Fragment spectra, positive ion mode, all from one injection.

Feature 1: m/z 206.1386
83.0861 6% "C6H11+"; 97.1016 22% "C7H13+"; 107.0858 5% "C8H11+ (CH9NO4 lost)"; 125.0963 42% "C8H13O+ (CH7NO3 lost)"; 135.0803 4%; 143.1066 3%; 153.0911 3%; 171.1015 15% "C9H15O3+ (H2O + NH3 lost)"; 189.1122 100% "C9H17O4+ (NH3 lost)"
Annotation?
Likely Azelaic acid, O=C(O)CCCCCCCC(=O)O (C9H16O4, [M+NH4]+). Likely class: Fatty Acyls. Elutes at 5.3 min.
Possible structures for C9H16O4 [M+NH4]+ (probability): Azelaic acid, O=C(O)CCCCCCCC(=O)O, p=0.90; not listed, p=0.10

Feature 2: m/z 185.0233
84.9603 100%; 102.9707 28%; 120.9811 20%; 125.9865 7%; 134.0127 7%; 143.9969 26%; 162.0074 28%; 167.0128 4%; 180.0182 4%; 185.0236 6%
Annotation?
Reads as calcium adduct ion (CaC5H9N2O3+). Elutes at 4.6 min.

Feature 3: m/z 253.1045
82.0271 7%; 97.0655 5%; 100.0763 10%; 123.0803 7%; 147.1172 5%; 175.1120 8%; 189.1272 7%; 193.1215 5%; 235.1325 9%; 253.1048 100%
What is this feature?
The ion is C11H18NaO5+. Another ion of the same compound would help confirm this. Elutes at 5.7 min.

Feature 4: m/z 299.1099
83.0498 14% "C5H7O+"; 85.0291 15% "C4H5O2+"; 107.0858 30% "C8H11+"; 111.0443 15% "C6H7O2+"; 129.0546 18% "C6H9O3+"; 135.0807 55% "C9H11O+"; 147.0653 12% "C6H11O4+"; 195.0630 13% "C8H12NaO4+"; 213.0740 27% "C8H14NaO5+ (C4H6O2 lost)"; 299.1104 100% "C12H20NaO7+ (precursor)"
What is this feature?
Ion C12H20NaO7+, likely [M+Na]+ of C12H20O7; structure open. Elutes at 5.0 min.
Possible structures for C12H20O7 [M+Na]+ (probability): 3R-[3R-(3R-Hydroxybutyryloxy)-butyryloxy)buteric acid, CC(O)CC(=O)OC(C)CC(=O)OC(C)CC(=O)O, p=0.49; not listed, p=0.51

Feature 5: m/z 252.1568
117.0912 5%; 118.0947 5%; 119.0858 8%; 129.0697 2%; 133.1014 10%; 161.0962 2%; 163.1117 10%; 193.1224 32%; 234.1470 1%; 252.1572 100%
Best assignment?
Candidate ion formulas, none certain: C12H23NNaO3+ (90% of fragment height). Fragments with one fitting formula: 117.0912 C6H13O2+. Elutes at 4.5 min.

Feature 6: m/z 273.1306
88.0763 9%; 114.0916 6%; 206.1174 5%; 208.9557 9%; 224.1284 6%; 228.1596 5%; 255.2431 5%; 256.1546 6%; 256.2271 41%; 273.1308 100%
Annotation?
Fragments with one fitting formula: 114.0916 C6H12NO+. Elutes at 4.1 min.

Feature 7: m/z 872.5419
87.0446 25% "C4H7O2+"; 89.0603 100% "C4H9O2+ (piece *CCOCCO)"; 107.0705 4% "C4H11O3+ (piece *OCCOCCO)"; 117.0914 4% "C6H13O2+"; 131.0703 4%; 133.0860 63% "C6H13O3+ (piece *CCOCCOCCO)"; 175.0970 4% "C8H15O4+"; 177.1125 18% "C8H17O4+ (piece *CCOCCOCCOCCO)"; 221.1387 4%; 705.2133 3%
What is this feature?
Likely OCCOCCOCCOCCOCCOCCOCCOCCOCCOCCOCCOCCOCCOCCOCCOCCOCCOCCOCCO (C38H78O20, [M+NH4]+). Likely class: Organooxygen compounds. Elutes at 5.3 min.
Possible structures for C38H78O20 [M+NH4]+ (probability): OCCOCCOCCOCCOCCOCCOCCOCCOCCOCCOCCOCCOCCOCCOCCOCCOCCOCCOCCO, p=0.73; not listed, p=0.27

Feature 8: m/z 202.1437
81.0705 7% "C6H9+"; 93.0704 8% "C7H9+"; 97.1016 6% "C7H13+"; 121.1014 34% "C9H13+ (CH7NO3 lost)"; 138.1277 16% "C9H16N+ (CH2O2 + H2O lost)"; 139.1118 21% "C9H15O+ (CH5NO2 lost)"; 149.0962 10% "C10H13O+ (2 H2O + NH3 lost)"; 156.1383 13% "C9H18NO+ (CH2O2 lost)"; 167.1066 6% "C10H15O2+ (H2O + NH3 lost)"; 184.1333 100% "C10H18NO2+ (H2O lost)"
Annotation?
[M+H]+ of C10H19NO3; best candidate, uncertain: 10-amino-10-oxodecanoic acid, NC(=O)CCCCCCCCC(=O)O. Likely class: Fatty Acyls. Elutes at 4.9 min.
Possible structures for C10H19NO3 [M+H]+ (probability): 10-amino-10-oxodecanoic acid, NC(=O)CCCCCCCCC(=O)O, p=0.62; 8-amino-3,6-dimethyl-8-oxooctanoic acid, CC(CCC(C)CC(=O)O)CC(N)=O, p=0.08; not listed, p=0.30

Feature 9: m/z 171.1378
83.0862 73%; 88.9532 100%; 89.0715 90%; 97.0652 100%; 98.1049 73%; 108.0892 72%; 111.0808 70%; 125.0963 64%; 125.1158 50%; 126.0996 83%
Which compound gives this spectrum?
The ion is C10H19O2+. Elutes at 4.0 min.

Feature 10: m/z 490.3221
87.0446 8% "C4H7O2+"; 89.0603 85% "C4H9O2+"; 103.0758 100% "C5H11O2+ (piece *CCOCCOC)"; 131.0704 4%; 133.0860 66% "C6H13O3+"; 147.1016 39% "C7H15O3+ (piece *CCOCCOCCOC)"; 175.0967 3%; 177.1125 17% "C8H17O4+"; 473.2983 16%; 490.3217 8% "C21H48NO11+ (precursor)"
Best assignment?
Likely COCCOCCOCCOCCOCCOCCOCCOCCOCCOCCO (C21H44O11, [M+NH4]+). Likely class: Organooxygen compounds. Elutes at 4.6 min.
Possible structures for C21H44O11 [M+NH4]+ (probability): COCCOCCOCCOCCOCCOCCOCCOCCOCCOCCO, p=0.75; not listed, p=0.25

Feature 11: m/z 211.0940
93.0703 3% "C7H9+"; 98.9845 16%; 105.0337 3% "C7H5O+"; 107.0862 3% "C8H11+"; 133.1011 4%; 147.1165 3%; 149.0596 5%; 151.1116 5%; 165.0908 7%; 211.0942 100% "C9H16NaO4+ (precursor)"
Identity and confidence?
Likely Azelaic acid, O=C(O)CCCCCCCC(=O)O (C9H16O4, [M+Na]+). Likely class: Fatty Acyls. Another ion of the same compound would help confirm this. Elutes at 5.3 min.

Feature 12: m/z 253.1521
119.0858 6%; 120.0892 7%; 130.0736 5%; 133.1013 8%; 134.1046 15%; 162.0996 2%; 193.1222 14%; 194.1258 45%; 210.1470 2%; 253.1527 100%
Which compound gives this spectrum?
Not annotated. Elutes at 4.3 min.

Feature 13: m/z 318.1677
89.0603 98% "C4H9O2+"; 106.9497 4%; 107.0262 100% "C4H8ClO+"; 133.0861 68% "C6H13O3+"; 151.0522 54% "C6H12ClO2+"; 153.0551 4%; 177.1121 13%; 195.0785 37%; 213.0893 4%; 301.1413 94% "C12H26ClO6+ (NH3 lost)"
Best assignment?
[M+NH4]+ of C12H25ClO6; best candidate, uncertain: OCCOCCOCCOCCOCCOCCCl. Elutes at 4.5 min.
Possible structures for C12H25ClO6 [M+NH4]+ (probability): OCCOCCOCCOCCOCCOCCCl, p=0.54; not listed, p=0.46

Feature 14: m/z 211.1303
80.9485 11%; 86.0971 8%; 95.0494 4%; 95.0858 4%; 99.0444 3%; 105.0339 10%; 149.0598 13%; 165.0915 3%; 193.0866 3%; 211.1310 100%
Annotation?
Fragments with one fitting formula: 165.0915 C10H13O2+. Elutes at 4.0 min.

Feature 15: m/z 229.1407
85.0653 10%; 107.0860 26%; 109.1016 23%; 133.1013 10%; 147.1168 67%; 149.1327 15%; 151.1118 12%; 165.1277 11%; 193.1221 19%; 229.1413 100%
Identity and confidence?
The ion is C10H22NaO4+. Another ion of the same compound would help confirm this. Elutes at 5.3 min.

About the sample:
Acquired on: Q Exactive
Method: acidic mobile phase
Run type: blank
Project: 2D-DOM I
Accession: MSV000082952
